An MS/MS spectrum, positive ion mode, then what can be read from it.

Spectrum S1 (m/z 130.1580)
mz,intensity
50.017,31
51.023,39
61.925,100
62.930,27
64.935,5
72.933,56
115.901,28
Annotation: Ion formula probably C8H20N+. A better scan would help confirm this. Much of the strong signal is not assigned to this ion. RT = 0.2 min

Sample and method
Organism: Antarctic bacteria
Instrument: Agilent QTOF
Preparation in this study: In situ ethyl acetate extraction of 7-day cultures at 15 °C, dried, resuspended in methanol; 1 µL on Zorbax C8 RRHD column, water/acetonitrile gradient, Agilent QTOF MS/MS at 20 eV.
Medium: ISP4
Data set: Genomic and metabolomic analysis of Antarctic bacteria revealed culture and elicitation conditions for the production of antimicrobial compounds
